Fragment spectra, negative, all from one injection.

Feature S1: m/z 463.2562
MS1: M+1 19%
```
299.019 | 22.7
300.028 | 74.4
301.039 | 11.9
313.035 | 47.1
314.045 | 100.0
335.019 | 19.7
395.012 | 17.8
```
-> Best ion formula, uncertain: C22H39O10-. This scan alone may not settle the call. Some main peaks are unassigned, so the spectrum may be mixed. Eluted at 251 s. Collision energy 30.

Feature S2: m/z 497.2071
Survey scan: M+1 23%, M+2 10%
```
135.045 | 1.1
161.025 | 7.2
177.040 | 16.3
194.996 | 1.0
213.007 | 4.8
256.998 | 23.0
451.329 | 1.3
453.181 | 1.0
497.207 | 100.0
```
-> Candidate ion formulas, none certain: C21H37O11S- (94% of fragment height). Eluted at 246 s. Collision energy 30.

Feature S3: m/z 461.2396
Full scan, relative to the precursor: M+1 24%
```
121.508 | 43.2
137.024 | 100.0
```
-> Ion formula C22H37O10-; adduct and structure open. This scan alone may not settle the call. Confidence 0.95. Eluted at 249 s. Collision energy 30.
Peak assignments: 137.024 C7H5O3-

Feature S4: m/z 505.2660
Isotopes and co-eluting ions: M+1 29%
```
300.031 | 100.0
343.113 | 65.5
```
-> Best ion formula, uncertain: C24H41O11-. This scan alone may not settle the call. Some main peaks are unassigned, so the spectrum may be mixed. Eluted at 250 s. Collision energy 30.

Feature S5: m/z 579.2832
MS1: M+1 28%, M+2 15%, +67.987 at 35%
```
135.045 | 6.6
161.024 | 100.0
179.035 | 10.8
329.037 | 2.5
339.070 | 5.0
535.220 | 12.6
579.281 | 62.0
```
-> Tentatively CC(C)C1(O)CCC2(C)C(OC3OC(COC(=O)C=Cc4ccc(O)c(O)c4)C(O)C(O)C3O)CCC(C)(O)C2C1 or a related isomer (C30H44O11, [M-H]-). Likely class: Prenol lipids. Confidence 0.51. Eluted at 264 s. Collision energy 30.
Peak assignments: 579.281 C30H43O11- precursor; 339.070 C15H15O9-; 179.035 C9H7O4-; 161.024 C9H5O3-; 135.045 C8H7O2-
Structure candidates for C30H44O11 [M-H]-, most likely first: CC(C)C1(O)CCC2(C)C(OC3OC(COC(=O)C=Cc4ccc(O)c(O)c4)C(O)C(O)C3O)CCC(C)(O)C2C1 0.32; CC(C)C1CCC2(C)C(O)CCC(C)(O)C2C1OC1OC(COC(=O)C=Cc2ccc(O)c(O)c2)C(O)C(O)C1O (in silico) 0.04; other 0.64

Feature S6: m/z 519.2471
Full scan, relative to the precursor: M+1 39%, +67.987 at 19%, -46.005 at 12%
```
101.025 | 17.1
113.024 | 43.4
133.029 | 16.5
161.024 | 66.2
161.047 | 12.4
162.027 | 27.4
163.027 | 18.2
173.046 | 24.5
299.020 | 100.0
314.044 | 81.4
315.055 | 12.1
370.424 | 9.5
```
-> Fragments with one fitting formula: 113.024 C5H5O3-, 101.025 C4H5O3-. Eluted at 242 s. Collision energy 30.

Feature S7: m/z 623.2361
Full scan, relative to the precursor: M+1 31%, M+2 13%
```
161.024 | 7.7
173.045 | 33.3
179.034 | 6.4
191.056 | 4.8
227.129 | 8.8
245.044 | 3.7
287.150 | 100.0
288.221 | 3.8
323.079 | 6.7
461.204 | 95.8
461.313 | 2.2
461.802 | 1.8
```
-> Likely formula C30H40O14 ([M-H]-, ion C30H39O14-). Confidence 0.88. Eluted at 243 s. Collision energy 30.
Peak assignments: 461.204 C21H33O11-; 287.150 C14H23O6-; 227.129 C12H19O4-; 191.056 C7H11O6-; 179.034 C9H7O4-; 173.045 C7H9O5-; 161.024 C9H5O3-

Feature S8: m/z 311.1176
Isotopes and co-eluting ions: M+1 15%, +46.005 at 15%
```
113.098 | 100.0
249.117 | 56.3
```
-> Best ion formula, uncertain: C12H23O7S-. This scan alone may not settle the call. Eluted at 252 s. Collision energy 30.

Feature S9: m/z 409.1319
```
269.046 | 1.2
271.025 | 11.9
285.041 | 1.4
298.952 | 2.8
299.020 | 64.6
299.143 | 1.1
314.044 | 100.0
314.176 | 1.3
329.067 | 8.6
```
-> Candidate ion formulas, none certain: C24H17N4O3- (91% of fragment height); C23H21O7- (91% of fragment height). If right, neutral C24H18N4O3, [M-H]-. The spectrum may be mixed. Eluted at 258 s. Collision energy 30.

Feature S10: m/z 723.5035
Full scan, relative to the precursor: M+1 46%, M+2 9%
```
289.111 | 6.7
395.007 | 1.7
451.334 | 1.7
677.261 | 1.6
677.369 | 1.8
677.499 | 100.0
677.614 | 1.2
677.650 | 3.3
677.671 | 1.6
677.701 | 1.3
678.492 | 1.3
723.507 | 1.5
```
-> No annotation. Eluted at 249 s. Collision energy 30.

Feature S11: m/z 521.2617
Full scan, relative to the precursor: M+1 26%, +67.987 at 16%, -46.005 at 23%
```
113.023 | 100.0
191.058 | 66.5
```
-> Best ion formula, uncertain: C24H41O12-. This scan alone may not settle the call. Confidence 0.84. Eluted at 250 s. Collision energy 30.
Peak assignments: 113.023 C5H5O3-

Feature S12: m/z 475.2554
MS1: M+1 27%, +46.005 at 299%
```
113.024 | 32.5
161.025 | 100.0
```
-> Likely formula C23H40O10 ([M-H]-, ion C23H39O10-). Another ion of the same compound would help confirm this. Confidence 0.76. Eluted at 243 s. Collision energy 30.
Peak assignments: 161.025 C9H5O3-; 113.024 C5H5O3-

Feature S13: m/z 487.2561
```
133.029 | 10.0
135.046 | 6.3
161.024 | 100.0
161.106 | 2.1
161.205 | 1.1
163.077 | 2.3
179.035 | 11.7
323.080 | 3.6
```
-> Best ion formula, uncertain: C24H39O10-. Confidence 0.60. The spectrum may be mixed. Eluted at 255 s. Collision energy 30.
Peak assignments: 179.035 C9H7O4-; 161.024 C9H5O3-; 135.046 C8H7O2-; 133.029 C8H5O2-

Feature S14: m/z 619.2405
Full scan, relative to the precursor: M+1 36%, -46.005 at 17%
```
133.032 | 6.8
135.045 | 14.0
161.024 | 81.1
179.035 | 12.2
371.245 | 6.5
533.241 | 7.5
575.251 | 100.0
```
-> Best ion formula, uncertain: C31H39O13-. Confidence 0.60. Eluted at 252 s. Collision energy 30.
Peak assignments: 575.251 C30H39O11- (CO2 lost); 179.035 C9H7O4-; 161.024 C9H5O3-; 135.045 C8H7O2-

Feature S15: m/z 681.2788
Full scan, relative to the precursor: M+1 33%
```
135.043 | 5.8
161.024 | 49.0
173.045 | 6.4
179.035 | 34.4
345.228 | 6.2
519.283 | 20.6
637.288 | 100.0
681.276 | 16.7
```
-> Likely formula C33H46O15 ([M-H]-, ion C33H45O15-). Confidence 0.80. Eluted at 245 s. Collision energy 30.
Peak assignments: 681.276 C33H45O15- precursor; 637.288 C32H45O13- (CO2 lost); 345.228 C18H33O6-; 179.035 C9H7O4-; 173.045 C7H9O5-; 161.024 C9H5O3-

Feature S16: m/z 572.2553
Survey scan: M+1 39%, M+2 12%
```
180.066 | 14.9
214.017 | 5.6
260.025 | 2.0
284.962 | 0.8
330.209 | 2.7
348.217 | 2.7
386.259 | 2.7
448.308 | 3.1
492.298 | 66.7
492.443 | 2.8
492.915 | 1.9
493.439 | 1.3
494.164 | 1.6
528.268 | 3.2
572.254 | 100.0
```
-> Likely formula C27H43NO10S ([M-H]-, ion C27H42NO10S-). Likely class: Carboxylic acids and derivatives. Confidence 0.76. Eluted at 262 s. Collision energy 30.
Peak assignments: 572.254 C27H42NO10S- precursor; 492.298 C27H42NO7- (SO3 lost); 448.308 C26H42NO5-; 348.217 C20H30NO4-; 330.209 C17H32NO3S-; 214.017 C8H8NO4S-; 180.066 C9H10NO3-

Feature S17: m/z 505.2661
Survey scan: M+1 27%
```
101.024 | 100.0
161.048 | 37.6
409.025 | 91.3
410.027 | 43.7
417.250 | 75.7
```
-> Best ion formula, uncertain: C24H41O11-. Confidence 0.86. Eluted at 261 s. Collision energy 30.
Peak assignments: 417.250 C21H37O8- (C3H4O3 lost); 101.024 C4H5O3-

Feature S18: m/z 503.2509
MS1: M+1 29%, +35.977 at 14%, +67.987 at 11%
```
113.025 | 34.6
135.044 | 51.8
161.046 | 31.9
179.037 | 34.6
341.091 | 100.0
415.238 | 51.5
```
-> Best ion formula, uncertain: C24H39O11-. This scan alone may not settle the call. Some main peaks are unassigned, so the spectrum may be mixed. Eluted at 244 s. Collision energy 30.

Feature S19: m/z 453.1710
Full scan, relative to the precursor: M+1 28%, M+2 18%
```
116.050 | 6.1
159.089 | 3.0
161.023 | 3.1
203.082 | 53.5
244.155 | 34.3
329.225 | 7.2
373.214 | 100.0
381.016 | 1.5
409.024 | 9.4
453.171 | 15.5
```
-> Likely formula C21H30N2O7S ([M-H]-, ion C21H29N2O7S-). Confidence 0.84. Eluted at 257 s. Collision energy 30.
Peak assignments: 453.171 C21H29N2O7S- precursor; 373.214 C21H29N2O4- (SO3 lost); 329.225 C20H29N2O2-; 244.155 C12H22NO4-; 203.082 C11H11N2O2-; 116.050 C8H6N-
Structure candidates for C21H30N2O7S [M-H]-, most likely first: O=C(CCCCCCCCCOS(=O)(=O)O)NC(Cc1c[nH]c2ccccc12)C(=O)O (in silico) 0.13; CC(CCCCCCCC(=O)NC(Cc1c[nH]c2ccccc12)C(=O)O)OS(=O)(=O)O (in silico) 0.05; other 0.82

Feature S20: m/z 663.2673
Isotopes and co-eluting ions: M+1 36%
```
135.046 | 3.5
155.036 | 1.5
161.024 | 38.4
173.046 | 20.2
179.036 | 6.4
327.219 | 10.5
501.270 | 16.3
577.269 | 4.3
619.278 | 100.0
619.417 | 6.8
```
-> Likely formula C33H44O14 ([M-H]-, ion C33H43O14-). Confidence 0.72. Eluted at 264 s. Collision energy 30.
Peak assignments: 619.278 C32H43O12- (CO2 lost); 327.219 C18H31O5-; 179.036 C9H7O4-; 173.046 C7H9O5-; 161.024 C9H5O3-

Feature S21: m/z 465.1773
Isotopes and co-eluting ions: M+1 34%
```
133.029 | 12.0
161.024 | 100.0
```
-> Likely formula C23H30O10 ([M-H]-, ion C23H29O10-). Likely class: Cinnamic acids and derivatives. Confidence 0.82. Eluted at 251 s. Collision energy 30.
Peak assignments: 161.024 C9H5O3-; 133.029 C8H5O2-

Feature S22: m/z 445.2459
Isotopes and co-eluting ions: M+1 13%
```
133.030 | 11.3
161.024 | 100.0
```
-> Best ion formula, uncertain: C22H37O9-. Another ion of the same compound would help confirm this. Confidence 0.87. Eluted at 255 s. Collision energy 30.
Peak assignments: 161.024 C9H5O3-; 133.030 C8H5O2-

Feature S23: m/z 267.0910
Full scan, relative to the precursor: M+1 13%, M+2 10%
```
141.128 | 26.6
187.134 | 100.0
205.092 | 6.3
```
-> Likely formula C10H20O6S ([M-H]-, ion C10H19O6S-). Confidence 0.74. Eluted at 244 s. Collision energy 30.
Peak assignments: 187.134 C10H19O3- (SO3 lost); 141.128 C9H17O-

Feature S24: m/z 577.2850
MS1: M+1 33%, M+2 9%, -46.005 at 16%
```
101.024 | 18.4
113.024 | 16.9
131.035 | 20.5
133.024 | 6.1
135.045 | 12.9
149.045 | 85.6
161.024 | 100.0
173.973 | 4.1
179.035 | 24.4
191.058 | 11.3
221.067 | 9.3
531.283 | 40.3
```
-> Fragments with one fitting formula: 131.035 C5H7O4-, 113.024 C5H5O3-, 101.024 C4H5O3-. Eluted at 261 s. Collision energy 30.

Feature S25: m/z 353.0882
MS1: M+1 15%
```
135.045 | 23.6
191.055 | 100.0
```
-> [M-H]- of C16H18O9, probably Chlorogenic Acid, O=C(C=Cc1ccc(O)c(O)c1)OC1CC(O)(C(=O)O)CC(O)C1O. Likely class: Organooxygen compounds. Confidence 0.88. Eluted at 251 s. Collision energy 30.
Peak assignments: 191.055 C7H11O6- quinate; 135.045 C8H7O2- (piece *C=Cc1ccc(O)c(O)c1)
Structure candidates for C16H18O9 [M-H]-, most likely first: Chlorogenic Acid, O=C(C=Cc1ccc(O)c(O)c1)OC1CC(O)(C(=O)O)CC(O)C1O 0.88; other 0.12

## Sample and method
Sample origin: Ipomoea batatas
Instrument: Shimadzu LCMS-9030
Sample: method: reversed-phase C18, negative mode, Shimadzu LCMS-9030 qTOF; strain: Bellevue; extract: 80% methanol; material: leaves; chromatography: Reversed phase; Shim pack Velox C18 (100 x 2.1 mm, 2.7 um)
Project: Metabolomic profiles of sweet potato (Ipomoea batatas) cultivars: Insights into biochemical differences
